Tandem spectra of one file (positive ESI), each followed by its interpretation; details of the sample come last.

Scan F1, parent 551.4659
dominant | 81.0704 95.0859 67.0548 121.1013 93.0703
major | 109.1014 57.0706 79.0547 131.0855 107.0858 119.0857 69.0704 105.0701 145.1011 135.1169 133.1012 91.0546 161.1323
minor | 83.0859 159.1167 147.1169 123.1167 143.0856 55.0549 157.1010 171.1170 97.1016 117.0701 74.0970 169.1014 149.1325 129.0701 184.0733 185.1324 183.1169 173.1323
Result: Low-mass fragments fit 173.1323 C13H17+, 171.1170 C13H15+, 169.1014 C13H13+, 161.1323 C12H17+, 159.1167 C12H15+, 157.1010 C12H13+, 149.1325 C11H17+, 147.1169 C11H15+, 145.1011 C11H13+, 143.0856 C11H11+, 135.1169 C10H15+, 133.1012 C10H13+, 131.0855 C10H11+, 129.0701 C10H9+, 123.1167 C9H15+, 119.0857 C9H11+, 117.0701 C9H9+, 109.1014 C8H13+, 107.0858 C8H11+, 105.0701 C8H9+, 97.1016 C7H13+, 95.0859 C7H11+, 93.0703 C7H9+, 91.0546 C7H7+, 83.0859 C6H11+, 81.0704 C6H9+, 79.0547 C6H7+, 74.0970 C4H12N+, 69.0704 C5H9+, 67.0548 C5H7+, 55.0549 C4H7+. Possible markers: 91.0546 (benzyl or tropylium). No formula scored well. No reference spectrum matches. Observed at 457 s.

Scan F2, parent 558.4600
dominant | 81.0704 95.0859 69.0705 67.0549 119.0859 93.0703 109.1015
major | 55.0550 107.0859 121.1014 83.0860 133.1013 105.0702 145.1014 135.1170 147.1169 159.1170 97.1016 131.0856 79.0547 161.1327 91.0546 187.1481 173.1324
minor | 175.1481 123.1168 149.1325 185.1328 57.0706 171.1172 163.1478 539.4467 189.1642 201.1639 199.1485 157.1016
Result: Composition C36H61O4+; not identified further. The selected precursor is its M+1 isotope peak. Confidence 0.93. Observed at 456 s.

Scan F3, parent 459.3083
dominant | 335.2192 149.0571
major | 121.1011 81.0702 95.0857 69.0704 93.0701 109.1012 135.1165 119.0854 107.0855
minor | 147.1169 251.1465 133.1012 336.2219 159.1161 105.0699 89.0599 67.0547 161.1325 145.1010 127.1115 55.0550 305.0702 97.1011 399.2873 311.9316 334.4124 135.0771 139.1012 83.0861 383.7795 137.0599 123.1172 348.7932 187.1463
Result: Low-mass fragments fit 161.1325 C12H17+, 147.1169 C11H15+, 145.1010 C11H13+, 135.1165 C10H15+, 133.1012 C10H13+, 123.1172 C9H15+, 119.0854 C9H11+, 109.1012 C8H13+, 107.0855 C8H11+, 105.0699 C8H9+, 97.1011 C7H13+, 95.0857 C7H11+, 93.0701 C7H9+, 89.0599 C4H9O2+, 83.0861 C6H11+, 81.0702 C6H9+, 69.0704 C5H9+, 67.0547 C5H7+. No formula scored well. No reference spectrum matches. Observed at 458 s.

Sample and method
Organism or sample type: Euphorbiaceae
Instrument: Q-Exactive Plus
Preparation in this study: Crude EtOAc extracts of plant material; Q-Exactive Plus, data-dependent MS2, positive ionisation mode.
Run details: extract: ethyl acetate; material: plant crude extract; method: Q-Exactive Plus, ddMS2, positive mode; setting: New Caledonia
Study: New Caledonian Euphorbiaceae part1
Keywords: euphorbiaceae, new-caledonia
